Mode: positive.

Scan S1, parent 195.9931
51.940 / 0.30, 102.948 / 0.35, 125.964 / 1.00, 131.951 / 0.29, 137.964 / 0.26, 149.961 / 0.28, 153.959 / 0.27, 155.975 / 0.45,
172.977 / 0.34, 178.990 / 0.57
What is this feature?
Reads as inorganic or metal-containing ion. Estimated probability 0.80. Retention time: 5.7 min.

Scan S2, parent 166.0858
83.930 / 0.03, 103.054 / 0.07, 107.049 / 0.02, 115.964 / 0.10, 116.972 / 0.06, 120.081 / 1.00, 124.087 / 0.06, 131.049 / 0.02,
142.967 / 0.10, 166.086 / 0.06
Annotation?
Likely Phenylalanine, NC(Cc1ccccc1)C(=O)O (C9H11NO2, [M+H]+). Class: Carboxylic acids and derivatives. Estimated probability 0.88. Retention time: 5.7 min.
Structure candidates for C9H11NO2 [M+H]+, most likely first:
  Phenylalanine, NC(Cc1ccccc1)C(=O)O, p=0.88
  something else, p=0.12
Assigned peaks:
  103.054 C8H7+ (CH5NO2 lost)
  120.081 C8H10N+ phenylalanine immonium
  166.086 precursor

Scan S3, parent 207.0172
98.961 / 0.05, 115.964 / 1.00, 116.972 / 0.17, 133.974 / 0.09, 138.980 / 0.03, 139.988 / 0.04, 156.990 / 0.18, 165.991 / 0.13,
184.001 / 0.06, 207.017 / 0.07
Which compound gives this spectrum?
Reads as inorganic or metal-containing ion. Estimated probability 0.80. Retention time: 5.7 min.

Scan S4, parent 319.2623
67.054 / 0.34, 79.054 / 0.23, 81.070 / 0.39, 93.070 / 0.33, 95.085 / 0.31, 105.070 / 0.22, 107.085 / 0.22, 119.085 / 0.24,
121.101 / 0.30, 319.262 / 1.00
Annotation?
Tentatively the lipid FA 20:3;O methyl ester (C21H36O3, [M+H-H2O]+). Estimated probability 0.74. Retention time: 5.7 min.
Assigned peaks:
  67.054 C5H7+
  79.054 C6H7+
  81.070 C6H9+
  93.070 C7H9+
  95.085 C7H11+
  105.070 C8H9+
  107.085 C8H11+
  119.085 C9H11+
  121.101 C9H13+
  319.262 precursor

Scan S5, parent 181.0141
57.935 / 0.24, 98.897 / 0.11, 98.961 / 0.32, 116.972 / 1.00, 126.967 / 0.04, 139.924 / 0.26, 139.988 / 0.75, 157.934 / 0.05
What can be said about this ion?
Reads as inorganic or metal-containing ion. Estimated probability 0.80. Retention time: 5.7 min.

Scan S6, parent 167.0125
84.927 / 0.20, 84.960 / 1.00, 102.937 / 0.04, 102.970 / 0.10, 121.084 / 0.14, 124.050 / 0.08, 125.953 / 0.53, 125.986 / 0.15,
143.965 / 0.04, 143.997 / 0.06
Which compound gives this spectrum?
Reads as inorganic or metal-containing ion. Estimated probability 0.80. Retention time: 5.7 min.

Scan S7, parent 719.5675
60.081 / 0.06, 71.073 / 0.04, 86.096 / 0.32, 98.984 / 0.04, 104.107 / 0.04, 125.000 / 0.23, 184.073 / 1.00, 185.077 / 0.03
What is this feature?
Ion C39H80N2O7P+, likely [M+H]+ of C39H79N2O7P; structure open. Estimated probability 0.87. Retention time: 5.7 min.
Assigned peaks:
  60.081 C3H10N+
  86.096 C5H12N+
  125.000 C2H6O4P+
  184.073 C5H15NO4P+

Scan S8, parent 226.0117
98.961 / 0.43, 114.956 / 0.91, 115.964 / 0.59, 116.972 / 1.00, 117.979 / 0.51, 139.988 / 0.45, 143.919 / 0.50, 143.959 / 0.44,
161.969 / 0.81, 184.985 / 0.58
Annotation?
Reads as inorganic or metal-containing ion. Estimated probability 0.80. Retention time: 5.7 min.

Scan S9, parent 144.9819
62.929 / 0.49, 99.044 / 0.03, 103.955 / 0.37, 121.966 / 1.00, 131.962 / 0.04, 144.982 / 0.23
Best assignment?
Reads as inorganic or metal-containing ion. Estimated probability 0.80. Retention time: 5.7 min.

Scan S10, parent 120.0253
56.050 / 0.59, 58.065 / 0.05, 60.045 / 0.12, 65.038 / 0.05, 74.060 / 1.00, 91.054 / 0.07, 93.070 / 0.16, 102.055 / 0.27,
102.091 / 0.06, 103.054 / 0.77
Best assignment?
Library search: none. Formula: undetermined. Retention time: 5.7 min.

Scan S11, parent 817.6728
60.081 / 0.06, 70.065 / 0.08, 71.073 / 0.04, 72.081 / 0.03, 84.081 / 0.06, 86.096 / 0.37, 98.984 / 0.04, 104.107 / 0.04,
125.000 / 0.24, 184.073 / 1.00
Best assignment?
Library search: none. Formula: undetermined. Low-mass fragments fit 86.096 C5H12N+, 84.081 C5H10N+, 70.065 C4H8N+, 60.081 C3H10N+. Retention time: 5.8 min.

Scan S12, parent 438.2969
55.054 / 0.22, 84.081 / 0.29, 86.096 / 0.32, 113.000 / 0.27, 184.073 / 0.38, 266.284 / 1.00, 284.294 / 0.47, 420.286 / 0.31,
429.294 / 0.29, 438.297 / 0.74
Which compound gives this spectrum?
Probably LPE O-16:1, C21H44NO6P, as [M+H]+. Estimated probability 0.82. Retention time: 5.8 min.
Assigned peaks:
  55.054 C4H7+
  84.081 C5H10N+
  86.096 C5H12N+
  113.000 CH6O4P+
  184.073 C5H15NO4P+
  266.284 C18H36N+
  284.294 C18H38NO+
  420.286 C21H43NO5P+ (H2O lost)
  438.297 precursor

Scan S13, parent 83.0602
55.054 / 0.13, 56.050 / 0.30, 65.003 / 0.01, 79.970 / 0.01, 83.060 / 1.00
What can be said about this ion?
Ion C4H7N2+, likely [M+H]+ of C4H6N2; structure open. A better scan would help confirm this. Estimated probability 0.91. Retention time: 5.8 min.
Structure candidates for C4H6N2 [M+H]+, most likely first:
  Fomepizole, Cc1cn[nH]c1, p=0.28
  4-methylimidazole, Cc1cnc[nH]1, p=0.06
  2-Methylimidazole, Cc1ncc[nH]1, p=0.06
  something else, p=0.60
Assigned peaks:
  56.050 C3H6N+ (HCN lost)
  83.060 precursor

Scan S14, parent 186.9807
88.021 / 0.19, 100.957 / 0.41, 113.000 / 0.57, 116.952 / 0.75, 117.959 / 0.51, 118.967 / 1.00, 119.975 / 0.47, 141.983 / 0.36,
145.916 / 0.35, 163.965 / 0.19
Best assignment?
Reads as inorganic or metal-containing ion. Estimated probability 0.80. Retention time: 5.8 min.

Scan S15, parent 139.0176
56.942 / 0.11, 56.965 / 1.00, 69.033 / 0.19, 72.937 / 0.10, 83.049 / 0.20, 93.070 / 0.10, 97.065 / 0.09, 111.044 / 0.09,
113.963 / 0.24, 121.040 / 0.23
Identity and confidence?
Reads as calcium adduct ion (CaC4H7N2O+). A better scan would help confirm this. Estimated probability 0.90. Retention time: 5.8 min.

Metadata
Source: Mus musculus
MS platform: Q Exactive
Preparation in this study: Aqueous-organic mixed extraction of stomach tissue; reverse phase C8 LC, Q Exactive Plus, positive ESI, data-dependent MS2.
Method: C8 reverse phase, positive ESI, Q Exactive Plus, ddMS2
Material: stomach tissue
Time: 89 days
Health: uninfected
Stomach position: middle
Data set: Mice GIMap Stomach Positive
